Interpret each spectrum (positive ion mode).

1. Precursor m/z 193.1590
133.101; 999 C10H13+ (C3H8O lost)
193.159; 746 precursor
175.149; 533 C13H19+ (H2O lost)
147.063; 327
147.117; 309 C11H15+ (C2H6O lost)
59.050; 300 C3H7O+
109.102; 236 C8H13+ (C5H8O lost)
119.086; 206 C9H11+ (C4H10O lost)
105.070; 195 C8H9+ (C5H12O lost)
81.071; 189 C6H9+
95.086; 157 C7H11+ (C6H10O lost)
121.101; 150 C9H13+ (C4H8O lost)
93.070; 101 C7H9+
135.117; 97 C10H15+ (C3H6O lost)
91.055; 87 C7H7+
175.112; 78
149.133; 70 C11H17+ (C2H4O lost)
131.085; 64 C10H11+ (C3H10O lost)
Interpretation: Ion C13H21O+, likely [M+H]+ of C13H20O; structure open. Confidence 0.79. tR 960 s.

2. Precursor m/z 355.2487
213.164; 999
159.117; 618 C12H15+
107.086; 536 C8H11+
81.070; 491 C6H9+
241.195; 419 C18H25+
105.070; 386 C8H9+
147.117; 384 C11H15+
337.251; 382
145.101; 371 C11H13+
95.086; 363 C7H11+
133.101; 354 C10H13+
245.154; 325
199.149; 318
119.086; 310 C9H11+
227.180; 305 C17H23+
161.133; 300 C12H17+
109.102; 293 C8H13+
123.117; 285 C9H15+
Interpretation: Ion C20H35O5+, likely [M+H]+ of C20H34O5; structure open. Class: Prenol lipids. A better scan would help confirm this. Confidence 0.79. tR 964 s.

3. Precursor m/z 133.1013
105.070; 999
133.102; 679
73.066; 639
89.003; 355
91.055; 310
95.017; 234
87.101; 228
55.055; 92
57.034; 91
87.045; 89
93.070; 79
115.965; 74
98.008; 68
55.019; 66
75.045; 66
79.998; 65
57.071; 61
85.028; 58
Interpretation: The ion is C10H13+. tR 1001 s.

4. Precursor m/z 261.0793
163.112; 999 C11H15O+ (H2O4S lost)
181.122; 501 C11H17O2+ (SO3 lost)
145.101; 293
121.102; 208 C9H13+
135.117; 176 C10H15+
119.086; 158 C9H11+
95.086; 144 C7H11+
246.111; 133
109.101; 108 C8H13+
207.176; 98
99.081; 61 C6H11O+
57.071; 53 C4H9+
93.071; 52 C7H9+
245.107; 49
109.029; 42 C6H5O2+
151.112; 40
123.117; 40
111.006; 37
Interpretation: Best ion formula, uncertain: C11H17O5S+. Confidence 0.65. tR 990 s.

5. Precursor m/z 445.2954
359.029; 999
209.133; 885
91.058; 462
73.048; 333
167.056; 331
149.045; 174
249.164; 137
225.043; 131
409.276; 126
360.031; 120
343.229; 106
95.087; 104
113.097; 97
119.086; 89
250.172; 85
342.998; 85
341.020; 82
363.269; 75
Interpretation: Best ion formula, uncertain: C27H41O5+. Much of the strong signal is not assigned to this ion. tR 966 s.

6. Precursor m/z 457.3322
149.096; 999 C10H13O+
98.985; 514
119.086; 250 C9H11+
193.159; 227 C13H21O+
175.149; 225 C13H19+
189.164; 220 C14H21+
95.086; 215 C7H11+
161.133; 198 C12H17+
173.132; 181 C13H17+
187.148; 126
185.133; 126 C14H17+
109.101; 123 C8H13+
393.316; 121 C28H41O+ (CH2O2 + H2O lost)
439.321; 113 C29H43O3+ (H2O lost)
231.140; 109 C15H19O2+
233.154; 99 C15H21O2+
199.149; 98 C15H19+
145.102; 98 C11H13+
Interpretation: Ion C29H45O4+, likely [M+H]+ of C29H44O4; structure open. Confidence 0.80. tR 1015 s.

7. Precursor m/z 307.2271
271.171; 999
133.101; 988 C10H13+
151.076; 915 C9H11O2+
289.181; 911
221.154; 738 C14H21O2+ (C5H10O lost)
119.086; 666 C9H11+
147.117; 648 C11H15+
95.086; 631 C7H11+
173.132; 574
203.144; 561 C14H19O+
109.102; 548 C8H13+
191.144; 540 C13H19O+
121.102; 513 C9H13+
289.217; 499 C19H29O2+ (H2O lost)
107.086; 494 C8H11+
93.070; 468 C7H9+
71.050; 466 C4H7O+
191.108; 459 C12H15O2+
Interpretation: The ion is C19H31O3+. Confidence 1.00. tR 932 s.

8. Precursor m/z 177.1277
177.128; 999 precursor
145.029; 767
149.024; 618
159.117; 455 C12H15+ (H2O lost)
59.050; 318 C3H7O+
121.102; 312 C9H13+ (C3H4O lost)
135.117; 262 C10H15+ (C2H2O lost)
117.034; 240
93.070; 144 C7H9+ (C5H8O lost)
119.086; 142 C9H11+ (C3H6O lost)
107.086; 126 C8H11+ (C4H6O lost)
131.086; 121 C10H11+ (C2H6O lost)
95.086; 81 C7H11+ (C5H6O lost)
81.071; 67 C6H9+ (C6H8O lost)
149.987; 61
108.962; 57
Interpretation: The ion is C12H17O+. Confidence 1.00. tR 997 s.

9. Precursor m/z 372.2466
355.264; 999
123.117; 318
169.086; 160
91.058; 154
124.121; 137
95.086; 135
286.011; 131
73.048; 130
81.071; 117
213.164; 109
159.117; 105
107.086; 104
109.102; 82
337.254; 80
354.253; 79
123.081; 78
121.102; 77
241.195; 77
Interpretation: By mass alone: 159.117 C12H15+, 123.117 C9H15+, 121.102 C9H13+, 109.102 C8H13+, 107.086 C8H11+, 95.086 C7H11+, 81.071 C6H9+. tR 878 s.

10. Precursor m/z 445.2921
86.097; 999 C5H12N+
186.149; 530 C10H20NO2+
214.144; 370 C11H20NO3+
359.029; 156
91.058; 122
73.048; 97
167.056; 83 C5H11O6+
149.045; 50 C5H9O5+
225.044; 39
381.279; 38
95.086; 27
342.997; 26
360.029; 24
121.102; 21
Interpretation: [M+H]+ of C22H40N2O7; best candidate, uncertain: Subenniatin A, CC(C)C(O)C(=O)N(C)C(C(=O)OC(C(=O)N(C)C(C(=O)O)C(C)C)C(C)C)C(C)C. Confidence 0.58. tR 902 s.
Chance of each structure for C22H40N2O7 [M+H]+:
  58% Subenniatin A, CC(C)C(O)C(=O)N(C)C(C(=O)OC(C(=O)N(C)C(C(=O)O)C(C)C)C(C)C)C(C)C
  42% other

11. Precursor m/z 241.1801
185.081; 999
107.050; 717 C7H7O+
109.102; 350 C8H13+
223.206; 346
81.071; 327 C6H9+
95.086; 313 C7H11+
121.102; 299 C9H13+
69.071; 231 C5H9+
123.117; 227 C9H15+
83.086; 227 C6H11+
57.071; 226 C4H9+
107.086; 202 C8H11+
135.117; 170 C10H15+
67.055; 154 C5H7+
97.102; 152 C7H13+
223.171; 136 C14H23O2+ (H2O lost)
93.070; 134 C7H9+
149.133; 125 C11H17+ (C3H8O3 lost)
Interpretation: The ion is C14H25O3+. Confidence 0.99. tR 919 s.

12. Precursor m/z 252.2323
95.086; 999 C7H11+
106.066; 941 C7H8N+
193.123; 819
81.071; 784 C6H9+
109.102; 712 C8H13+
217.195; 602 C16H25+ (H2O + NH3 lost)
133.102; 516 C10H13+
69.071; 506 C5H9+
121.102; 464 C9H13+
235.169; 462
107.086; 449 C8H11+
83.086; 441 C6H11+
147.117; 393
135.117; 372 C10H15+
217.159; 360
175.148; 355 C13H19+ (C3H11NO lost)
119.086; 338 C9H11+
123.117; 336 C9H15+
Interpretation: Best ion formula, uncertain: C16H30NO+. Confidence 0.83. tR 894 s.

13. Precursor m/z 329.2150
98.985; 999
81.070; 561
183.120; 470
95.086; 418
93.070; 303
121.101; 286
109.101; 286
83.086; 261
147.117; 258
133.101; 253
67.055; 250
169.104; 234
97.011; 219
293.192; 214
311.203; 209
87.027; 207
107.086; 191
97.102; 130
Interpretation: By mass alone: 121.101 C9H13+, 109.101 C8H13+, 107.086 C8H11+, 97.102 C7H13+, 95.086 C7H11+, 93.070 C7H9+, 83.086 C6H11+, 81.070 C6H9+, 67.055 C5H7+. tR 976 s.

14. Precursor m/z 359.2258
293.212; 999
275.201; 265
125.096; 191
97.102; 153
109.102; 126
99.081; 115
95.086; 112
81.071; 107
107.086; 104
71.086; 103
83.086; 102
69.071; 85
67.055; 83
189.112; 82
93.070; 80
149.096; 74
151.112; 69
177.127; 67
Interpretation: Formula candidates: C19H35O4S+, score 0.55. If right, neutral C19H34O4S, [M+H]+. Under C19H35O4S+: fragment formulas: 293.212 C18H29O3+, 275.201 C18H27O2+, 189.112 C9H17O4+, 177.127 C12H17O+, 151.112 C10H15O+, 149.096 C10H13O+, 125.096 C8H13O+, 109.102 C8H13+, 107.086 C8H11+, 99.081 C6H11O+, 97.102 C7H13+, 95.086 C7H11+, 93.070 C7H9+, 83.086 C6H11+, 81.071 C6H9+, 71.086 C5H11+, 69.071 C5H9+, 67.055 C5H7+. tR 946 s.

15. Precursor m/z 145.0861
89.024; 999 C3H5O3+ (C4H8 lost)
121.966; 863
118.065; 304
81.071; 165 C6H9+ (CH2O2 + H2O lost)
99.081; 123 C6H11O+ (CH2O2 lost)
62.930; 113
85.029; 113 C4H5O2+ (C3H8O lost)
127.076; 99 C7H11O2+ (H2O lost)
89.061; 95 C4H9O2+ (C3H4O lost)
57.071; 89 C4H9+ (C3H4O3 lost)
71.050; 77 C4H7O+ (C3H6O2 lost)
85.066; 77 C5H9O+ (C2H4O2 lost)
145.085; 67 precursor
103.956; 60
99.045; 45 C5H7O2+ (C2H6O lost)
109.066; 44 C7H9O+ (2 H2O lost)
127.112; 43
109.102; 36
Interpretation: Ion C7H13O3+, likely [M+H]+ of C7H12O3; structure open. Confidence 0.84. tR 995 s.

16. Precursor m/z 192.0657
146.060; 999 C9H8NO+ (CH2O2 lost)
174.055; 175 C10H8NO2+ (H2O lost)
135.117; 132
121.101; 112
133.101; 69
95.086; 62
109.102; 62
107.086; 56
83.086; 34
136.121; 31
59.050; 25
Interpretation: Best ion formula, uncertain: C10H10NO3+. Another ion of the same compound would help confirm this. Confidence 0.90. tR 965 s.

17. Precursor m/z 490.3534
356.267; 999
427.322; 408 C28H43O3+ (CH5NO2 lost)
409.311; 328 C28H41O2+ (CH7NO3 lost)
455.317; 248 C29H43O4+ (H2O + NH3 lost)
355.263; 239 C24H35O2+
473.327; 189 C29H45O5+ (NH3 lost)
149.096; 173 C10H13O+
437.306; 153 C29H41O3+ (2 H2O + NH3 lost)
217.159; 153 C15H21O+
374.278; 137
391.301; 122 C28H39O+ (CH9NO4 lost)
191.143; 93 C13H19O+
233.154; 89 C15H21O2+
187.148; 85 C14H19+
199.148; 78 C15H19+
173.133; 76 C13H17+
159.117; 74 C12H15+
338.256; 68
Interpretation: Ion C29H48NO5+, likely [M+NH4]+ of C29H44O5; structure open. Confidence 0.91. tR 901 s.

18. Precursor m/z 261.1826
261.183; 999 precursor
163.112; 854 C11H15O+ (C4H11NaO lost)
181.122; 332 C11H17O2+ (C4H9Na lost)
145.101; 318
244.133; 199
121.102; 180 C9H13+
246.112; 157
135.117; 155 C10H15+
93.071; 138 C7H9+
119.086; 127 C9H11+
95.086; 103 C7H11+
107.086; 92 C8H11+
151.112; 87 C10H15O+
81.071; 52 C6H9+
109.102; 44 C8H13+
161.133; 42 C12H17+
105.070; 41 C8H9+
123.117; 36 C9H15+
Interpretation: Ion C15H26NaO2+, likely [M+Na]+ of C15H26O2; structure open. Another ion of the same compound would help confirm this. Confidence 0.71. tR 989 s.

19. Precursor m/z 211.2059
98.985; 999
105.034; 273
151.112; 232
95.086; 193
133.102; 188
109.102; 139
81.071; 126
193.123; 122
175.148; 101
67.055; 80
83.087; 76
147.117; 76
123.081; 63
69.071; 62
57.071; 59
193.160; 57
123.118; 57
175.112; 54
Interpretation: Ion C14H27O+, likely [M+H]+ of C14H26O; structure open. Much of the strong signal is not assigned to this ion. tR 1008 s.

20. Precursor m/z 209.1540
209.154; 999 precursor
191.107; 195
131.086; 191 C10H11+ (C3H10O2 lost)
149.097; 170 C10H13O+ (C3H8O lost)
95.086; 161 C7H11+
107.086; 154 C8H11+
135.117; 154 C10H15+ (C3H6O2 lost)
191.143; 120 C13H19O+ (H2O lost)
81.071; 116 C6H9+
121.102; 112 C9H13+ (C4H8O2 lost)
121.065; 110 C8H9O+ (C5H12O lost)
149.133; 109 C11H17+ (C2H4O2 lost)
97.065; 101 C6H9O+
93.070; 63 C7H9+
109.102; 57 C8H13+
133.102; 55 C10H13+ (C3H8O2 lost)
83.050; 54 C5H7O+
83.086; 53 C6H11+
Interpretation: The ion is C13H21O2+. Confidence 1.00. tR 1000 s.

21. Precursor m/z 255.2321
219.138; 999
95.086; 980 C7H11+
121.102; 860 C9H13+
81.070; 857 C6H9+
191.143; 749
109.102; 629 C8H13+
135.117; 566 C10H15+
83.086; 520 C6H11+
69.071; 502 C5H9+
97.102; 489 C7H13+
173.132; 455
57.071; 433 C4H9+
95.050; 406 C6H7O+
107.086; 371 C8H11+
147.080; 360
179.107; 357
67.055; 351 C5H7+
255.232; 343 precursor
Interpretation: The ion is C16H31O2+. Confidence 1.00. tR 986 s.

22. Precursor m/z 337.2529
337.255; 999 precursor
319.243; 281 C24H31+ (H2O lost)
299.062; 252
121.102; 154 C9H13+
109.102; 128 C8H13+
213.164; 125 C16H21+
159.117; 119 C12H15+
211.149; 91 C16H19+
93.071; 89 C7H9+
107.086; 88 C8H11+
133.101; 80 C10H13+
123.081; 77 C8H11O+
123.117; 77 C9H15+
227.143; 74
95.086; 50 C7H11+
175.148; 50 C13H19+
149.132; 48
119.086; 46 C9H11+
Interpretation: Best ion formula, uncertain: C24H33O+. Possibly formed in the source. Confidence 0.57. tR 984 s.

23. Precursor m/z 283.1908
265.217; 999
95.086; 775 C7H11+
81.071; 672 C6H9+
89.060; 575
135.117; 571 C10H15+
247.206; 528
121.102; 476 C9H13+
109.102; 428 C8H13+
147.117; 366 C11H15+
229.195; 347
107.086; 271 C8H11+
133.086; 267
133.101; 260 C10H13+
93.070; 232 C7H9+
69.071; 231 C5H9+
83.086; 209 C6H11+
123.117; 207 C9H15+
149.133; 197 C11H17+
Interpretation: Ion C16H27O4+, likely [M+H]+ of C16H26O4; structure open. Confidence 0.82. tR 945 s.

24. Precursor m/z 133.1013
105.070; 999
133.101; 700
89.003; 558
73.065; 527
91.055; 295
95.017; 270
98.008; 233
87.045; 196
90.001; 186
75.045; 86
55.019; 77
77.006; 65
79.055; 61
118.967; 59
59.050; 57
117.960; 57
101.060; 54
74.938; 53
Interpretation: The ion is C10H13+. Possibly formed in the source. tR 972 s.

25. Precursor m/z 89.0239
89.024; 999 precursor
61.029; 464 C2H5O2+ (CO lost)
72.045; 363
71.050; 37
Interpretation: Best ion formula, uncertain: C3H5O3+. Possibly formed in the source. Confidence 0.83. tR 994 s.

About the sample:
Organism or sample type: Mus musculus
MS platform: Q-Exactive
Preparation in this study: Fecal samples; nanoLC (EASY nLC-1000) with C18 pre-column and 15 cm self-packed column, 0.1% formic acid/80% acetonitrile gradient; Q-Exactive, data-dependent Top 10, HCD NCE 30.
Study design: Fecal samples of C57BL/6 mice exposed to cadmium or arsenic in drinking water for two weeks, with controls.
Strain: C57BL/6
Material: feces
Time: 2 weeks exposure
Medium: drinking water
Method: nanoLC Q-Exactive positive DDA
Data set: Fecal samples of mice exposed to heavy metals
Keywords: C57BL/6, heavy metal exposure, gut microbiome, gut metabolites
